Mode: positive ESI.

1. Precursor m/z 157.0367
strong (>30%): 79.022 [C2H7OS+ (C2H6OS lost)]
medium (5-30%): 106.993 116.976 125.005 141.961 153.054
weak (<5%): 78.998 80.022 81.018 81.072 97.008 97.026 97.969 101.004 102.093 116.004 128.950 135.946 141.053 155.034
What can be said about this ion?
Tentative composition C4H13O2S2+. This spectrum alone may not be enough to confirm it. (p = 0.54). Eluted at 1.7 min.

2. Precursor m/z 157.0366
strong (>30%): 79.021 [C2H7OS+ (C2H6OS lost)]
medium (5-30%): 106.993 116.004 116.974 125.003 141.959
weak (<5%): 72.937 81.025 84.962 96.056 97.007 101.004 101.020 107.048 113.961 128.948 134.981 135.042 135.944 137.065 137.986 138.985 139.983 140.075 141.088 143.012 153.054 155.030
Best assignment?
Tentative composition C4H13O2S2+. This spectrum alone may not be enough to confirm it. (p = 0.57). Eluted at 2.9 min.

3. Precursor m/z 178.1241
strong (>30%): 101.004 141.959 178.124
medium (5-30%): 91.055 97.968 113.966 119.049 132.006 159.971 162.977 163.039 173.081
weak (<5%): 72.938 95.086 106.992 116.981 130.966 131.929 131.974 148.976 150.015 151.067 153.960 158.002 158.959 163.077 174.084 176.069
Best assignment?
Tentative composition C11H16NO+. Some main peaks are unassigned, so the spectrum may be mixed. Eluted at 5.0 min.

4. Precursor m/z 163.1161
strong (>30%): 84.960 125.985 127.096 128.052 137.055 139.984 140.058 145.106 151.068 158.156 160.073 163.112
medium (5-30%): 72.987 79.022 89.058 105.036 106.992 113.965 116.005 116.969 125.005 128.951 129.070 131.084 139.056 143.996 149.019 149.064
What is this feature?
Mass differences fit H2O to 145.106. Formula: undetermined. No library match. Eluted at 6.0 min.

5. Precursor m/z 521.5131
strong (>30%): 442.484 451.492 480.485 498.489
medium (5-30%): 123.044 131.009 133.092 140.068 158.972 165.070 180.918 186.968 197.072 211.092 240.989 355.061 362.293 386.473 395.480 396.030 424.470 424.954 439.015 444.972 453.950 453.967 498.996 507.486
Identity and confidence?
Formula: undetermined. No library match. Eluted at 6.1 min.

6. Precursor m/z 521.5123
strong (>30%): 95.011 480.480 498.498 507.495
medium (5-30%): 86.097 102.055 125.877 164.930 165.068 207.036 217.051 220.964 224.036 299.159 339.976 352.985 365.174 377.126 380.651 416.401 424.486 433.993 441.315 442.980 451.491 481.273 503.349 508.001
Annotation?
Formula: undetermined. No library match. Eluted at 6.9 min.

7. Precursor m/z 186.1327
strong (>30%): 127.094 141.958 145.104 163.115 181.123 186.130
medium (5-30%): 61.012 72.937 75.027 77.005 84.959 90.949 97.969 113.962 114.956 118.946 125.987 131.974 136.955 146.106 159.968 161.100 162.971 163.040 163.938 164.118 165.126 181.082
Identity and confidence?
Formula: undetermined. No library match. Eluted at 7.1 min.

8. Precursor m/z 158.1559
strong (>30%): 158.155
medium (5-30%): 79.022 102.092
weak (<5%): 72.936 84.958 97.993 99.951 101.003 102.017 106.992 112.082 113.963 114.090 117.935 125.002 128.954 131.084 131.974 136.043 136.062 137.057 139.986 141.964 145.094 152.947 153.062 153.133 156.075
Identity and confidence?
Tentative composition C9H20NO+. A better scan would help confirm this. Eluted at 7.5 min.

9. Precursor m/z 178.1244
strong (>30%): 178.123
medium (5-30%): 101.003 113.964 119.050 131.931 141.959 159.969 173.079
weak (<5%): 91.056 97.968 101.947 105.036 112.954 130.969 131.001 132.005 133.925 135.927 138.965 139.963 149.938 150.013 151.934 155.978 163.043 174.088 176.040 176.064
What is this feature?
Mass differences fit C3H9N to 119.050. Formula: undetermined. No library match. Eluted at 8.8 min.

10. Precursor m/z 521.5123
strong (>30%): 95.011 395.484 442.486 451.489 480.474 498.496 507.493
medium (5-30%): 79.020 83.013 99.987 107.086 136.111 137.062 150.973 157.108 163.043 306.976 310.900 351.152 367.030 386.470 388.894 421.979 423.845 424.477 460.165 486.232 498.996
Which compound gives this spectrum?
Formula: undetermined. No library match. Eluted at 9.3 min.

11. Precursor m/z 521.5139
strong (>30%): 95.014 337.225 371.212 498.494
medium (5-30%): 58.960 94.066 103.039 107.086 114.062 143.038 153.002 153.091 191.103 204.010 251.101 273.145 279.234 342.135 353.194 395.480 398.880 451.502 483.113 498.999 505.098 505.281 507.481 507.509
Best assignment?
Formula: undetermined. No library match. Eluted at 9.9 min.

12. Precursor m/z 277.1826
strong (>30%): 147.044 [C9H7O2+] 165.055 [C9H9O3+] 221.118 [C13H17O3+ (C4H8 lost)]
medium (5-30%): 148.048 149.022 [C8H5O3+] 166.058 203.108 [C13H15O2+ (C4H10O lost)] 222.119 259.167
weak (<5%): 204.109 273.088 273.168 275.164
Identity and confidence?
[M+H]+ of C17H24O3; best candidate, uncertain: 3,5-Di-tert-butyl-4-hydroxycinnamic acid, (E)-, CC(C)(C)c1cc(C=CC(=O)O)cc(C(C)(C)C)c1O. (p = 0.66). Eluted at 10.2 min.
Chance of each structure for C17H24O3 [M+H]+: 3,5-Di-tert-butyl-4-hydroxycinnamic acid, (E)-, CC(C)(C)c1cc(C=CC(=O)O)cc(C(C)(C)C)c1O, p=66%; 3-(2,3-ditert-butyl-4-hydroxyphenyl)prop-2-enoic acid, CC(C)(C)c1c(O)ccc(C=CC(=O)O)c1C(C)(C)C, p=4%; none of these, p=30%

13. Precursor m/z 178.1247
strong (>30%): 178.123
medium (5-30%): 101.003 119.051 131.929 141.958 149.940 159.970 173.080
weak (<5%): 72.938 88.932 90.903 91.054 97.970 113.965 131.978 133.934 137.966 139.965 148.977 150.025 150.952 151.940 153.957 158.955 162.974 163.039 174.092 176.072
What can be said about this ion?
Tentative composition C11H16NO+. This spectrum alone may not be enough to confirm it. Eluted at 10.6 min.

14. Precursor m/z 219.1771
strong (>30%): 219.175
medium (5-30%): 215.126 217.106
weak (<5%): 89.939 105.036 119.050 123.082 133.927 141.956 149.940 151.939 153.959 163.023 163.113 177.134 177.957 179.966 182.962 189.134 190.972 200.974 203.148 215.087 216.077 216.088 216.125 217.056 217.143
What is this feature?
Mass differences fit C4H8 to 163.113. Formula: undetermined. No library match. Eluted at 11.1 min.

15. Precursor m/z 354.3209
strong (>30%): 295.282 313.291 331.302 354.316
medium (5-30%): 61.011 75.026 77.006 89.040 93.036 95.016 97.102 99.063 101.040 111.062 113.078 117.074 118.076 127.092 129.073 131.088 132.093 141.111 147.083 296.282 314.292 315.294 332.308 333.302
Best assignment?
Formula: undetermined. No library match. Eluted at 11.9 min.

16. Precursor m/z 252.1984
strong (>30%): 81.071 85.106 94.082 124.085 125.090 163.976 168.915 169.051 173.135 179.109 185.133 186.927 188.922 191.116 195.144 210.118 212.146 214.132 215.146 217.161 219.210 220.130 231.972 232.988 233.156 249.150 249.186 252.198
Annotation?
Mass differences fit H2O + NH3 to 217.161. Formula: undetermined. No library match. Eluted at 12.0 min.

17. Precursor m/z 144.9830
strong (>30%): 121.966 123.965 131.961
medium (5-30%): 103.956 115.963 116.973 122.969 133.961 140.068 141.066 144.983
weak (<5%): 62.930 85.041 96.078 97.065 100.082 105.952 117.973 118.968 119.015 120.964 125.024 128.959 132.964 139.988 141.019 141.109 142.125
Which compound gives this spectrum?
Reads as inorganic or metal-containing ion. (p = 0.80). Eluted at 14.9 min.

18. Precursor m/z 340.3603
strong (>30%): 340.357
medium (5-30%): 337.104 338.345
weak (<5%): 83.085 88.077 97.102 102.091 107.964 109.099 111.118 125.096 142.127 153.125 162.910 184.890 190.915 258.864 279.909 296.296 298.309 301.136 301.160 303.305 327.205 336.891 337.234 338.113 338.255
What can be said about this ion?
Formula: undetermined. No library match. Eluted at 16.8 min.

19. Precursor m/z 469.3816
strong (>30%): 469.378 [precursor]
medium (5-30%): 287.174 [C13H29NaO3P+]
weak (<5%): 57.073 80.948 82.989 83.085 85.103 90.974 104.970 132.989 135.006 137.009 156.991 162.995 171.014 184.891 190.903 239.118 284.812 288.176 288.973 300.151 315.155 328.203 430.979 464.349 465.240 467.394
Annotation?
Tentative composition C26H55NaO3P+. (p = 0.59). Eluted at 17.9 min.
Chance of each structure for C26H55O3P [M+Na]+: ditridecyl hydrogen phosphite, CCCCCCCCCCCCCOP(O)OCCCCCCCCCCCCC, p=40%; none of these, p=60%

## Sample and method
MS platform: Maxis II HD Bruker q-TOF
Method: filtering window 10 Da
Run type: blank
Project: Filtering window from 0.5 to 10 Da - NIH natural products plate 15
